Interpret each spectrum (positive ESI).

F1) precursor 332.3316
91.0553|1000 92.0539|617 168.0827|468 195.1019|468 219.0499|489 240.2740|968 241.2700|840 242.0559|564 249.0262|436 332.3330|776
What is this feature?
[M]+ of C23H42N; a weak lead is Benzyl-dimethyl-tetradecylammonium, CCCCCCCCCCCCCC[N+](C)(C)Cc1ccccc1 or something close to it. Some main peaks are unassigned, so the spectrum may be mixed. RT 354 s.

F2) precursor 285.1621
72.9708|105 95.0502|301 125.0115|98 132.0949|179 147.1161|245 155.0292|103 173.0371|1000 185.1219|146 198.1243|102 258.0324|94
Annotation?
Likely formula C15H25O3P ([M+H]+, ion C15H26O3P+). Class: Benzene and substituted derivatives. This scan alone may not settle the call. RT 353 s.

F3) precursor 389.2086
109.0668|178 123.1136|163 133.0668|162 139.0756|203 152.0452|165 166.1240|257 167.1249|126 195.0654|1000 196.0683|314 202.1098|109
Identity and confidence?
Peaks explained: 195.0654 C10H11O4+, 166.1240 C10H16NO+, 139.0756 C8H11O2+. [M+H]+ of C21H28N2O5; a weak lead is trimethobenzamide, COc1cc(C(=O)NCc2ccc(OCCN(C)C)cc2)cc(OC)c1OC or something close to it. RT 208 s.
Chance of each structure for C21H28N2O5 [M+H]+: trimethobenzamide, COc1cc(C(=O)NCc2ccc(OCCN(C)C)cc2)cc(OC)c1OC, p=0.34; something else, p=0.66

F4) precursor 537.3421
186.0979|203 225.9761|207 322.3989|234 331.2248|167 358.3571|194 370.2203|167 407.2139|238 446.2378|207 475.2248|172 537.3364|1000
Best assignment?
Tentative composition C28H50NaO8+. This scan alone may not settle the call. Some main peaks are unassigned, so the spectrum may be mixed. RT 355 s.

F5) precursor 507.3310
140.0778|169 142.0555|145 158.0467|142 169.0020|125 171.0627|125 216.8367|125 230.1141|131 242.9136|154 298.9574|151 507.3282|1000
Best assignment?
Tentative composition C29H47O7+. This scan alone may not settle the call. Some main peaks are unassigned, so the spectrum may be mixed. RT 374 s.

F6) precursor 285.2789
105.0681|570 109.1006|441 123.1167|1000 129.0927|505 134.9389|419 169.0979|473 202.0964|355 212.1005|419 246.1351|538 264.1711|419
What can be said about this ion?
Peaks explained: 123.1167 C9H15+, 109.1006 C8H13+. Tentative composition C18H37O2+. Some main peaks are unassigned, so the spectrum may be mixed. RT 208 s.

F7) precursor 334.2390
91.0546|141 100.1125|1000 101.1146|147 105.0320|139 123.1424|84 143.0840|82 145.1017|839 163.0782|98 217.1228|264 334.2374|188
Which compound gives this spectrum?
Tentatively carbetapentane, CCN(CC)CCOCCOC(=O)C1(c2ccccc2)CCCC1 (C20H31NO3, [M+H]+). RT 226 s.
Chance of each structure for C20H31NO3 [M+H]+: carbetapentane, CCN(CC)CCOCCOC(=O)C1(c2ccccc2)CCCC1, p=0.61; something else, p=0.39

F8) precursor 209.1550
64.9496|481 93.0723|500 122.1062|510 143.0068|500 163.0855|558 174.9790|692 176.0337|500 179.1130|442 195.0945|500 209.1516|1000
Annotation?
Tentative composition C13H21O2+. This scan alone may not settle the call. Some main peaks are unassigned, so the spectrum may be mixed. RT 349 s.

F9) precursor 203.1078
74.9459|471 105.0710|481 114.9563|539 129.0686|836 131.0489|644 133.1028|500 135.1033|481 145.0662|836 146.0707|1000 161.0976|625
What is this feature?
Losses from the precursor: C2H2O to 161.0976. Composition C13H15O2+; not identified further. This scan alone may not settle the call. Some main peaks are unassigned, so the spectrum may be mixed. RT 361 s.

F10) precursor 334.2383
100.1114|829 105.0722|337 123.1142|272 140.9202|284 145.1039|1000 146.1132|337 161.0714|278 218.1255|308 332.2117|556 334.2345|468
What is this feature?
Composition C20H32NO3+; not identified further. Some main peaks are unassigned, so the spectrum may be mixed. RT 216 s.

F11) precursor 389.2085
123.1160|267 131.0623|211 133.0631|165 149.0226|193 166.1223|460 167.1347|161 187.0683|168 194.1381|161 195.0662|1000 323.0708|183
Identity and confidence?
Main product ions: 195.0662 C10H11O4+, 194.1381 C8H20NO4+, 166.1223 C10H16NO+, 149.0226 C8H5O3+, 133.0631 C9H9O+, 123.1160 C9H15+. Tentative composition C21H29N2O5+. RT 206 s.
Chance of each structure for C21H28N2O5 [M+H]+: COc1ccccc1C(CNC(=O)c1cc(OC)c(OC)c(OC)c1)N(C)C, p=0.07; trimethobenzamide, COc1cc(C(=O)NCc2ccc(OCCN(C)C)cc2)cc(OC)c1OC, p=0.07; something else, p=0.86

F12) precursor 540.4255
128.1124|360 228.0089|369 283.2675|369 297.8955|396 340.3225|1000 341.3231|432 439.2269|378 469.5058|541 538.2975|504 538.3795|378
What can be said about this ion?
Tentative composition C31H58NO6+. Some main peaks are unassigned, so the spectrum may be mixed. RT 370 s.

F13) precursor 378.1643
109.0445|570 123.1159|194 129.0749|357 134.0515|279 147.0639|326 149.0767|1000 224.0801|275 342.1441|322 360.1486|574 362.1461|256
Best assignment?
Losses from the precursor: 2 H2O to 342.1441. Main product ions: 360.1486 C21H24ClFNO+, 342.1441 C21H22ClFN+, 149.0767 C10H10F+, 123.1159 C9H15+, 109.0445 C7H6F+. Tentatively Reduced haloperidol, OC(CCCN1CCC(O)(c2ccc(Cl)cc2)CC1)c1ccc(F)cc1 (C21H25ClFNO2, [M+H]+). Class: Piperidines. RT 204 s.
Chance of each structure for C21H25ClFNO2 [M+H]+: Reduced haloperidol, OC(CCCN1CCC(O)(c2ccc(Cl)cc2)CC1)c1ccc(F)cc1, p=0.61; OC(CCCN1CCC(O)(c2ccc(Cl)cc2)CC1)c1ccccc1F (in silico), p=0.03; something else, p=0.36

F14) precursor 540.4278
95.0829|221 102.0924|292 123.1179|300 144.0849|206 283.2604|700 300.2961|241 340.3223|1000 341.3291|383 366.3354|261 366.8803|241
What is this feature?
Tentative composition C31H58NO6+. This scan alone may not settle the call. Some main peaks are unassigned, so the spectrum may be mixed. RT 367 s.

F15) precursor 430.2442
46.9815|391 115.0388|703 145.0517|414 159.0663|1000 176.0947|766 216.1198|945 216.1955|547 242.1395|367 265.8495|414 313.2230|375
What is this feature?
Composition C21H36NO8+; not identified further. This scan alone may not settle the call. Some main peaks are unassigned, so the spectrum may be mixed. RT 208 s.

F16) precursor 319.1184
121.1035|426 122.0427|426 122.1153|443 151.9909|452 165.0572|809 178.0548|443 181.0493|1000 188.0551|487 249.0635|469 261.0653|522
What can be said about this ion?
Tentative composition C17H19O6+. This scan alone may not settle the call. Some main peaks are unassigned, so the spectrum may be mixed. RT 258 s.

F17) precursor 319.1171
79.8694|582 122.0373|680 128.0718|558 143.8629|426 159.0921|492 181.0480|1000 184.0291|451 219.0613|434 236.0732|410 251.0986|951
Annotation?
Tentative composition C17H19O6+. This scan alone may not settle the call. Some main peaks are unassigned, so the spectrum may be mixed. RT 257 s.

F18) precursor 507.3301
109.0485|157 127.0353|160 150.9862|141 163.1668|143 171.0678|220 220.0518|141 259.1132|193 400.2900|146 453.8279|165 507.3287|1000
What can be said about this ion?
Tentative composition C29H47O7+. This scan alone may not settle the call. Some main peaks are unassigned, so the spectrum may be mixed. RT 375 s.

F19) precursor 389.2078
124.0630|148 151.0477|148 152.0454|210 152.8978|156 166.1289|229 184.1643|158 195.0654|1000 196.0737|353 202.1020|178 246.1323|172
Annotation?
Main product ions: 196.0737 C13H10NO+, 195.0654 C10H11O4+. Tentative composition C21H29N2O5+. RT 205 s.

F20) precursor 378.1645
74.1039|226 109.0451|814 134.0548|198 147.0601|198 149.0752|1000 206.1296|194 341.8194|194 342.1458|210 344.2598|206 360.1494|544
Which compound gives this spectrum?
Losses from the precursor: H2O to 360.1494. Assigned ions: 360.1494 C21H24ClFNO+, 149.0752 C10H10F+, 109.0451 C7H6F+. Tentatively Reduced haloperidol, OC(CCCN1CCC(O)(c2ccc(Cl)cc2)CC1)c1ccc(F)cc1 (C21H25ClFNO2, [M+H]+). RT 201 s.
Chance of each structure for C21H25ClFNO2 [M+H]+: Reduced haloperidol, OC(CCCN1CCC(O)(c2ccc(Cl)cc2)CC1)c1ccc(F)cc1, p=0.61; something else, p=0.39

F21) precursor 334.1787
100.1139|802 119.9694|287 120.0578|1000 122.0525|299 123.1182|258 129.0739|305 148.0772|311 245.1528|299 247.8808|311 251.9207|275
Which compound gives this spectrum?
Composition C20H25NNaO2+; not identified further. This ion alone may not settle the call. Some main peaks are unassigned, so the spectrum may be mixed. RT 196 s.

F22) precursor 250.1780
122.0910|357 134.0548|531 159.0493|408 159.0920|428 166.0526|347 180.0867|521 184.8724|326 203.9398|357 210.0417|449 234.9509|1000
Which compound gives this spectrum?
Tentative composition C15H24NO2+. This scan alone may not settle the call. Some main peaks are unassigned, so the spectrum may be mixed. RT 290 s.

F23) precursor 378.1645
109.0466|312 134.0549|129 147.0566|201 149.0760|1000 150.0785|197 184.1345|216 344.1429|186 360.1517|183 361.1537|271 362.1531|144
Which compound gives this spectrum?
Losses from the precursor: H2O to 360.1517. Peaks explained: 344.1429 C20H23ClNO2+, 184.1345 C10H18NO2+, 149.0760 C10H10F+, 147.0566 C7H12ClO+. Tentatively Reduced haloperidol, OC(CCCN1CCC(O)(c2ccc(Cl)cc2)CC1)c1ccc(F)cc1 (C21H25ClFNO2, [M+H]+). RT 208 s.
Chance of each structure for C21H25ClFNO2 [M+H]+: Reduced haloperidol, OC(CCCN1CCC(O)(c2ccc(Cl)cc2)CC1)c1ccc(F)cc1, p=0.61; something else, p=0.39

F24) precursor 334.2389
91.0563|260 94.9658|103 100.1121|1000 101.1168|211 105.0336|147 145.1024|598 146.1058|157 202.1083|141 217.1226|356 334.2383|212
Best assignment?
Assigned ions: 217.1226 C14H17O2+, 145.1024 C11H13+, 105.0336 C7H5O+, 100.1121 C6H14N+. Tentatively carbetapentane, CCN(CC)CCOCCOC(=O)C1(c2ccccc2)CCCC1 (C20H31NO3, [M+H]+). RT 225 s.
Chance of each structure for C20H31NO3 [M+H]+: carbetapentane, CCN(CC)CCOCCOC(=O)C1(c2ccccc2)CCCC1, p=0.61; something else, p=0.39

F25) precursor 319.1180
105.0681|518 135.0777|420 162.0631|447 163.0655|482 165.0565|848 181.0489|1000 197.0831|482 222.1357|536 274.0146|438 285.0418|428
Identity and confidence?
Tentative composition C17H19O6+. This scan alone may not settle the call. Some main peaks are unassigned, so the spectrum may be mixed. RT 262 s.

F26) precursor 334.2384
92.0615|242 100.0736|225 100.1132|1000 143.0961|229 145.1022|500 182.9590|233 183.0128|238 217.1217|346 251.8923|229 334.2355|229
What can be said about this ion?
Assigned ions: 217.1217 C14H17O2+, 145.1022 C11H13+, 100.1132 C6H14N+. Tentatively carbetapentane, CCN(CC)CCOCCOC(=O)C1(c2ccccc2)CCCC1 (C20H31NO3, [M+H]+). Some main peaks are unassigned, so the spectrum may be mixed. RT 218 s.

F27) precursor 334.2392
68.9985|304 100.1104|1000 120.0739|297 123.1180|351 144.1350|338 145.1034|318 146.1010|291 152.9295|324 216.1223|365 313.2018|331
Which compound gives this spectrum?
Fragments: 123.1180 C9H15+, 100.1104 C6H14N+, 68.9985 C3HO2+. Tentatively carbetapentane, CCN(CC)CCOCCOC(=O)C1(c2ccccc2)CCCC1 (C20H31NO3, [M+H]+). Some main peaks are unassigned, so the spectrum may be mixed. RT 209 s.

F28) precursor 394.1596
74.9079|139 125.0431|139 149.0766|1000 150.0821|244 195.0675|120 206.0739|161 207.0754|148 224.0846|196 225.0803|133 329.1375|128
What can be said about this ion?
Peaks explained: 207.0754 C9H16ClO3+, 149.0766 C10H10F+. Tentative composition C21H26ClFNO3+. RT 240 s.
Chance of each structure for C21H25ClFNO3 [M+H]+: [O-][N+]1(CCCC(O)c2ccc(F)cc2)CCC(O)(c2ccc(Cl)cc2)CC1 (in silico), p=0.11; something else, p=0.89

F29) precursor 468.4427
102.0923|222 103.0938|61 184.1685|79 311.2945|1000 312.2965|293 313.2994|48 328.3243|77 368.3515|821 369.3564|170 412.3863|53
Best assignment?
Peaks explained: 368.3515 C23H46NO2+, 311.2945 C20H39O2+, 184.1685 C11H22NO+, 102.0923 C5H12NO+. [M+H]+ of C29H57NO3; a weak lead is CCCCCCCCCCCCCCCCCC(=O)OCCN1C(C)(C)CC(O)CC1(C)C or something close to it. Class: Fatty Acyls. RT 383 s.
Chance of each structure for C29H57NO3 [M+H]+: CCCCCCCCCCCCCCCCCC(=O)OCCN1C(C)(C)CC(O)CC1(C)C, p=0.60; something else, p=0.40

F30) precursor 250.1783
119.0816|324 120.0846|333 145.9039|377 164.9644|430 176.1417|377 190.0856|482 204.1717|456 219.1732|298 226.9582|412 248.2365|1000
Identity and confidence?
Losses from the precursor: CH2O2 to 204.1717. Tentative composition C15H24NO2+. This scan alone may not settle the call. Some main peaks are unassigned, so the spectrum may be mixed. RT 300 s.

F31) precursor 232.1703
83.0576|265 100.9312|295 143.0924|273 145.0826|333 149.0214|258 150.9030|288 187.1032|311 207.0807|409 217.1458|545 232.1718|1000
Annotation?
Tentative composition C15H22NO+. This scan alone may not settle the call. Some main peaks are unassigned, so the spectrum may be mixed. RT 382 s.

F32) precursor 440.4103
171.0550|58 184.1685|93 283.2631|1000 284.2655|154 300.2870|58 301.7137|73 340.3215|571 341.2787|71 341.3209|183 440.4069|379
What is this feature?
Assigned ions: 341.3209 C25H41+, 340.3215 C21H42NO2+, 300.2870 C18H38NO2+, 283.2631 C18H35O2+, 184.1685 C11H22NO+. Likely formula C27H53NO3 ([M+H]+, ion C27H54NO3+). RT 359 s.
Chance of each structure for C27H53NO3 [M+H]+: CCCCCCCCCCCCCCCC(=O)OCCN1C(C)(C)CC(O)CC1(C)C (in silico), p=0.21; something else, p=0.79

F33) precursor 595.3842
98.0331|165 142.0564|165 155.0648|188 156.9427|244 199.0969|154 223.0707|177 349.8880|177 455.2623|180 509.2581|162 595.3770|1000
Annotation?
Tentative composition C33H55O9+. This scan alone may not settle the call. RT 373 s.

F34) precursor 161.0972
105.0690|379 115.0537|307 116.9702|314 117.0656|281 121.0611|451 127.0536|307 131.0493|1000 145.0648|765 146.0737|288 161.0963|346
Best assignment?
Losses from the precursor: C2H6O to 115.0537. Composition C11H13O+; not identified further. RT 360 s.

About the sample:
MS platform: maXis
Run type: standard
Dose: 10 µM
Extract: methanol
Dataset: NIH Pharmacologically Active Library
